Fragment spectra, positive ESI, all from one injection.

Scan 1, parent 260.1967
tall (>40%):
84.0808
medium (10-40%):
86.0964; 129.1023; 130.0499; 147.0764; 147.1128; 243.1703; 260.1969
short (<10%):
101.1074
Tentatively H-Lys-Leu-OH, CC(C)CC(NC(=O)C(N)CCCCN)C(=O)O or a related isomer (C12H25N3O3, [M+H]+). Class: Carboxylic acids and derivatives. Retention time: 76 s.
Candidates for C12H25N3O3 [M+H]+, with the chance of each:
- 56% H-Lys-Leu-OH, CC(C)CC(NC(=O)C(N)CCCCN)C(=O)O
- 4% Lysyl-Isoleucine, CCC(C)C(NC(=O)C(N)CCCCN)C(=O)O
- 40% none of these
Annotated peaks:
- 260.1969: precursor
- 243.1703: C12H23N2O3+ (loss of NH3)
- 147.1128: C6H15N2O2+
- 147.0764: C5H11N2O3+
- 130.0499: C5H8NO3+
- 129.1023: C6H13N2O+
- 101.1074: C5H13N2+
- 86.0964: C5H12N+
- 84.0808: C5H10N+

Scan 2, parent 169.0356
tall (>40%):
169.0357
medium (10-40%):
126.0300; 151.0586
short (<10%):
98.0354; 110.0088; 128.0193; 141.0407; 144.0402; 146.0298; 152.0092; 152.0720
Composition C5H5N4O3+; not identified further. Class: Imidazopyrimidines. Retention time: 74 s.
Annotated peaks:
- 169.0357: precursor
- 141.0407: C4H5N4O2+ (loss of CO)
- 126.0300: C4H4N3O2+ (loss of HNCO)
- 98.0354: C3H4N3O+ (loss of C2HNO2)

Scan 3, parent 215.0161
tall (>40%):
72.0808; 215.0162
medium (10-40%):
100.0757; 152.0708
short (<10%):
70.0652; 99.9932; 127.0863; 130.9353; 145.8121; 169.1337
Composition C6H8NaO7+; not identified further. This ion alone may not settle the call. Retention time: 75 s.

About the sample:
Organism: Arabidopsis thaliana
Instrument: Q Exactive
Genotype: tt4-2 mutant expressing kava SPS2
Title: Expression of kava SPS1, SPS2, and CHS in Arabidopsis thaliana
